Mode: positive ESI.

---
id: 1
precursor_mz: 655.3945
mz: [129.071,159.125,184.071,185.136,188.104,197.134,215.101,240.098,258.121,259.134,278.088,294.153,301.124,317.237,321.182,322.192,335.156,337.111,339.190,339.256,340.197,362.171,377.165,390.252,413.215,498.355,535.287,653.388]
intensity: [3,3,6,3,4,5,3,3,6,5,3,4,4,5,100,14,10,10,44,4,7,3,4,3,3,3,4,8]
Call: Tentative composition C40H56NaO6+. A better scan would help confirm this. Eluted at 5.7 min.
Peak formulas, by exact mass: 339.190 = C20H28NaO3+; 259.134 = C16H19O3+; 197.134 = C15H17+

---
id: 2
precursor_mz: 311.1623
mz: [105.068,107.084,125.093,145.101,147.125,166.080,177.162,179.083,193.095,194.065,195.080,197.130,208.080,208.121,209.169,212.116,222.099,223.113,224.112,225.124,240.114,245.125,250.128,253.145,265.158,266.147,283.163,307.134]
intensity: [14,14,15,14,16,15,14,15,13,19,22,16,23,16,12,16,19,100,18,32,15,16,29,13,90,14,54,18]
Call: Tentative composition C20H23O3+. Some main peaks are unassigned, so the spectrum may be mixed. Eluted at 6.1 min.

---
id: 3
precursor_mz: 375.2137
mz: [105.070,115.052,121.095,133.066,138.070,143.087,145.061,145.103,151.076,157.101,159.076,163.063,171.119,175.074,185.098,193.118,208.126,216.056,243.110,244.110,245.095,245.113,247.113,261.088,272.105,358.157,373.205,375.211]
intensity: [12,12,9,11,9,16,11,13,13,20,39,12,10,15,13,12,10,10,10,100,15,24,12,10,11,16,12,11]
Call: Small ions: 157.101 C12H13+, 105.070 C8H9+. Eluted at 5.3 min.

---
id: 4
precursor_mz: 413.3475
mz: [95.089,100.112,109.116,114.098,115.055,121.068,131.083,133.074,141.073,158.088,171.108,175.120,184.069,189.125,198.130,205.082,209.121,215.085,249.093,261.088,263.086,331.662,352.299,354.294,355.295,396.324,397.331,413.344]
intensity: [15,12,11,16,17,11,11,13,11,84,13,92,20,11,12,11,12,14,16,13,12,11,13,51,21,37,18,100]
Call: Ion C22H45N4O3+, likely [M+H]+ of C22H44N4O3; structure open. Eluted at 5.9 min.

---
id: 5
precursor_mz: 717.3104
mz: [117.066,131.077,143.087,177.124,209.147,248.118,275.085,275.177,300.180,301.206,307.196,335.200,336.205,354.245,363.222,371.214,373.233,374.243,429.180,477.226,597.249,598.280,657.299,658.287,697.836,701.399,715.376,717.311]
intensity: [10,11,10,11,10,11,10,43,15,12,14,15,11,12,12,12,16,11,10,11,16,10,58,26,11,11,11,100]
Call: Ranked ion formulas (unconfirmed): C39H49N4O5S2+ 0.09. Eluted at 6.2 min.

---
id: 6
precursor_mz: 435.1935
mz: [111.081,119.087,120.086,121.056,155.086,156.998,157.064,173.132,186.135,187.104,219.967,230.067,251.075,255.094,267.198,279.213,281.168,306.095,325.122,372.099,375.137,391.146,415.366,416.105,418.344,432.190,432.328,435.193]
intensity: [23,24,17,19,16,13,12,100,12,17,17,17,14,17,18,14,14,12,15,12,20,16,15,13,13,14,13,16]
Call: Ranked ion formulas (unconfirmed): C22H31N2O5S+ 0.08. Small ions: 155.086 C12H11+. Eluted at 6.7 min.

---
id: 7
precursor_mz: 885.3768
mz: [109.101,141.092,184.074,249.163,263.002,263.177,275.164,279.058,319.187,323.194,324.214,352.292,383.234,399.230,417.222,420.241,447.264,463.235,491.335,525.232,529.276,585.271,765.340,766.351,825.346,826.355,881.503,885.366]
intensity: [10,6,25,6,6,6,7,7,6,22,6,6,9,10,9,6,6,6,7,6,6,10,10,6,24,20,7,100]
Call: Small ions: 141.092 C8H13O2+, 109.101 C8H13+. Eluted at 5.7 min.

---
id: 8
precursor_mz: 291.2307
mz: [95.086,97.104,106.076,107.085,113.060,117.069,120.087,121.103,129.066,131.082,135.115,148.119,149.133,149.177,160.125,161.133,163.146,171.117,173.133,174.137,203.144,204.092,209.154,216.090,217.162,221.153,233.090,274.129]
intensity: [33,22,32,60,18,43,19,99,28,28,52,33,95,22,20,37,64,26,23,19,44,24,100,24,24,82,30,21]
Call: Ion formula C19H31O2+; adduct and structure open. Eluted at 5.5 min.

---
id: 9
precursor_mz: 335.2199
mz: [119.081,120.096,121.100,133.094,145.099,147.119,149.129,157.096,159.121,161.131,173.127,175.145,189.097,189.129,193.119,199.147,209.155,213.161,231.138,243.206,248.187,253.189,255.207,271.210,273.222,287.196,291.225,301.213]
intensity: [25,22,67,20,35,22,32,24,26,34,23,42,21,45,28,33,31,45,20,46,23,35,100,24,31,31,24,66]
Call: Tentative composition C20H31O4+. The call may need more than this one scan. Some main peaks are unassigned, so the spectrum may be mixed. Eluted at 5.5 min.

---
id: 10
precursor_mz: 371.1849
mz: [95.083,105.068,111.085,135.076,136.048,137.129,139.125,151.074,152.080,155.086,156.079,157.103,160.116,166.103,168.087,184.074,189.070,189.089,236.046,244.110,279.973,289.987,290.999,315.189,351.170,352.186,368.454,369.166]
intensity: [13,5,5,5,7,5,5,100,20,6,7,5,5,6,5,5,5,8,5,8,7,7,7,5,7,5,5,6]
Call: Tentative composition C22H27O5+. Eluted at 5.4 min.
Peak formulas, by exact mass: 189.070 = C15H9+ (loss of C7H18O5); 155.086 = C12H11+; 151.074 = C9H11O2+

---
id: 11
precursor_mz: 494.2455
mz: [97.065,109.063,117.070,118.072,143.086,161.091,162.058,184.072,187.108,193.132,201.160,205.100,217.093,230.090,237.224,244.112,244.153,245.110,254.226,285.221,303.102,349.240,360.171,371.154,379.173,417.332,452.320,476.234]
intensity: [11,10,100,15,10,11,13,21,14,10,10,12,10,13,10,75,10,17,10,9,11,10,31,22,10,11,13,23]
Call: Neutral losses: H2O to 476.234. Small ions: 143.086 C11H11+, 117.070 C9H9+. Eluted at 5.8 min.

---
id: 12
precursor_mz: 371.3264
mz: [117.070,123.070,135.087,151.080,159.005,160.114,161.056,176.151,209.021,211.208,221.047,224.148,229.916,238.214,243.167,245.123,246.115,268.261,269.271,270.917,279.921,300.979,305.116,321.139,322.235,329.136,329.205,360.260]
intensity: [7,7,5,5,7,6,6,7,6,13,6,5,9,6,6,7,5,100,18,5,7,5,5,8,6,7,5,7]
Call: Tentative composition C21H43N2O3+. Eluted at 5.4 min.
Peak formulas, by exact mass: 268.261 = C17H34NO+ (loss of C4H9NO2); 238.214 = C15H28NO+ (loss of C6H15NO2); 117.070 = C9H9+

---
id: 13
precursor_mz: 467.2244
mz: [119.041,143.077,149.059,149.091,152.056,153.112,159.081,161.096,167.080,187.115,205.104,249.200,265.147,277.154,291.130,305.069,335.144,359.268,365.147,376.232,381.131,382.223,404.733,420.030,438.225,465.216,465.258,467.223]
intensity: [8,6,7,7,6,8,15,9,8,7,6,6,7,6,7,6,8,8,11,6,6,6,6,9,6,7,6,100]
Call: Tentative composition C22H36NaO9+. This ion alone may not settle the call. Eluted at 5.4 min.

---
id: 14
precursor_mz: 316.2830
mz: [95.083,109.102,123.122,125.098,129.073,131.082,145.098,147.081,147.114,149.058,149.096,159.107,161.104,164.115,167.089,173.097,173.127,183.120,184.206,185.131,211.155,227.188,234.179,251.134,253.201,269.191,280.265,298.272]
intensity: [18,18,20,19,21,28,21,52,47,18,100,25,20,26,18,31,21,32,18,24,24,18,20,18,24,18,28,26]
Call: Tentative composition C18H38NO3+. The call may need more than this one scan. Some main peaks are unassigned, so the spectrum may be mixed. Eluted at 5.4 min.

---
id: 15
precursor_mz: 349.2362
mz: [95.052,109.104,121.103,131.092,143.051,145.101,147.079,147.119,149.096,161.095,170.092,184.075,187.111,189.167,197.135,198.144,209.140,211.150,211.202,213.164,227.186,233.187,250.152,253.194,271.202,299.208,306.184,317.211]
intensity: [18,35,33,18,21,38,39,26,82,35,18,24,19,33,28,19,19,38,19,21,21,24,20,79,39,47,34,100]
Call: Ion formula C21H33O4+; adduct and structure open. Some main peaks are unassigned, so the spectrum may be mixed. Eluted at 5.7 min.

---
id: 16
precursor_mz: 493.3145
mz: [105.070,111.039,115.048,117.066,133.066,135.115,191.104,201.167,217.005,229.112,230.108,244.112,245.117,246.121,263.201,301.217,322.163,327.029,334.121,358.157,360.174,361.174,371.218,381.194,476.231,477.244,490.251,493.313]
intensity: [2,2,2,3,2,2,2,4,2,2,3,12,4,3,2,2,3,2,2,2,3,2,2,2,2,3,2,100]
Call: Small ions: 105.070 C8H9+. Eluted at 6.2 min.

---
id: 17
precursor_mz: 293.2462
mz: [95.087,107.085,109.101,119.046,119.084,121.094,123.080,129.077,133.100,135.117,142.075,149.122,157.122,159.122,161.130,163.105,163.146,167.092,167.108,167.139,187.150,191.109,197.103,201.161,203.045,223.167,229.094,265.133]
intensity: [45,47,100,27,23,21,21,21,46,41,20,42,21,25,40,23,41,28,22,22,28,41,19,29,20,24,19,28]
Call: Tentative composition C19H33O2+. Some main peaks are unassigned, so the spectrum may be mixed. Eluted at 5.7 min.

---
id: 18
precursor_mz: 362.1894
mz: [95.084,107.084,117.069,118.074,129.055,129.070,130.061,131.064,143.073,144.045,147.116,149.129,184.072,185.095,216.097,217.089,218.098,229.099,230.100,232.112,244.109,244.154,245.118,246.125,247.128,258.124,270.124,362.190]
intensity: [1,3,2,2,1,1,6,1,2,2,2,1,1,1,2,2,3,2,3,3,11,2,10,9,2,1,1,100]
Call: Small ions: 129.070 C10H9+. Eluted at 6.0 min.

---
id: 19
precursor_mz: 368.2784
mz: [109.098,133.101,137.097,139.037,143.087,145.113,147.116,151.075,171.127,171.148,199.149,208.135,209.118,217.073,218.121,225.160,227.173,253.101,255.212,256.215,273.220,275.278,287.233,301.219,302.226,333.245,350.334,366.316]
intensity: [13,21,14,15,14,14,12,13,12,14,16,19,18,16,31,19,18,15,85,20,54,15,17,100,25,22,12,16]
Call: Ion formula C21H38NO4+; adduct and structure open. Eluted at 6.2 min.

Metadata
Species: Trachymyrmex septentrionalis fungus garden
MS platform: maXis
Sample metadata: method: C18 UHPLC, maXis Q-TOF ESI; material: fungus garden; extract: DCM:MeOH 2:1
Project: 20180213 NSF FGA metadata MassIVE
